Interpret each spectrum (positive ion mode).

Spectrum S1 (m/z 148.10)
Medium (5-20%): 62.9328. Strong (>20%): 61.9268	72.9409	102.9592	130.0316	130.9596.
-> Reads as inorganic or metal-containing ion. This scan alone may not settle the call. It comes off at 120 s.

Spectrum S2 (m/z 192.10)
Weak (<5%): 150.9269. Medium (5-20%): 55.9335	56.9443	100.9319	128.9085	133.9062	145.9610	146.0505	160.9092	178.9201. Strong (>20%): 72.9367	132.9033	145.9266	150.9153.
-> Reads as inorganic or metal-containing ion. It comes off at 120 s.

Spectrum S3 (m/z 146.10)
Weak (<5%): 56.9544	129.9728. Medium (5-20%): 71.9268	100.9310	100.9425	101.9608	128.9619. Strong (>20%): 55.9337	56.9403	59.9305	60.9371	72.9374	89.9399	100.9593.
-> Reads as inorganic or metal-containing ion. It comes off at 120 s.

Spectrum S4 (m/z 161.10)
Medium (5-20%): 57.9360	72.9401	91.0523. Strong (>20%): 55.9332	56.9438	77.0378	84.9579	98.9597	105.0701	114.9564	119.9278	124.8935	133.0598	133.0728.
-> Reads as inorganic or metal-containing ion. This scan alone may not settle the call. It comes off at 120 s.

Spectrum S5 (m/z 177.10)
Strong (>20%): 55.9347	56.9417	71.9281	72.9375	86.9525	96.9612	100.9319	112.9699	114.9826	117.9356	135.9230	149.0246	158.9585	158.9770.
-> Reads as inorganic or metal-containing ion. It comes off at 121 s.

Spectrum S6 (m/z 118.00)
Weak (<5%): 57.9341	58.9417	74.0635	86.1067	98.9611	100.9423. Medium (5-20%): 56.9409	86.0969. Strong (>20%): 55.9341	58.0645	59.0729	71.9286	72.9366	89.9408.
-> Reads as inorganic or metal-containing ion. It comes off at 121 s.

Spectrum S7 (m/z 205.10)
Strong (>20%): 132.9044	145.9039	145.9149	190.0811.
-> Reads as inorganic or metal-containing ion. This scan alone may not settle the call. It comes off at 121 s.

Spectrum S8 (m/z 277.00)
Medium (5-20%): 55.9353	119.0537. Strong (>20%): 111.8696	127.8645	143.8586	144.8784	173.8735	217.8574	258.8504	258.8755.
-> Reads as inorganic or metal-containing ion. It comes off at 121 s.

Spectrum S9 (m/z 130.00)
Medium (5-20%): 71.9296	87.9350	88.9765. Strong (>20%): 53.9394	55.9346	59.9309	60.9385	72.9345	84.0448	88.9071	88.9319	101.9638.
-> Reads as inorganic or metal-containing ion. It comes off at 121 s.

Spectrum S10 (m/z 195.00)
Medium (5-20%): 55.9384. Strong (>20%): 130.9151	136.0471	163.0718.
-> Reads as inorganic or metal-containing ion. This scan alone may not settle the call. It comes off at 121 s.

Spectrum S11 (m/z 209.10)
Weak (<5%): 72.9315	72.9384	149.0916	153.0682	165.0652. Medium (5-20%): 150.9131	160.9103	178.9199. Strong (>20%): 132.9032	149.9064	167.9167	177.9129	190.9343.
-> Reads as inorganic or metal-containing ion. It comes off at 121 s.

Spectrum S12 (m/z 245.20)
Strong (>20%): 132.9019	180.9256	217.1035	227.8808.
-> Reads as inorganic or metal-containing ion. This scan alone may not settle the call. It comes off at 121 s.

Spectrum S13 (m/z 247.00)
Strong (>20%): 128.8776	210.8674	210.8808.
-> Reads as inorganic or metal-containing ion. This scan alone may not settle the call. It comes off at 122 s.

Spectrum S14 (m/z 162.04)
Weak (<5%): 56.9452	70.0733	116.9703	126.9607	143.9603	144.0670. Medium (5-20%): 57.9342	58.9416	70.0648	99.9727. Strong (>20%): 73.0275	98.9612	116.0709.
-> No confident match or formula. It comes off at 122 s.

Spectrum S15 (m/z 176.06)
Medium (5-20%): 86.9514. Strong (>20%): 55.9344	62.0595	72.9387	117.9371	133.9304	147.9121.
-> Reads as inorganic or metal-containing ion. This scan alone may not settle the call. It comes off at 122 s.

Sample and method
MS platform: ABI Sciex 5600 TripleTOF
Run type: standard
Run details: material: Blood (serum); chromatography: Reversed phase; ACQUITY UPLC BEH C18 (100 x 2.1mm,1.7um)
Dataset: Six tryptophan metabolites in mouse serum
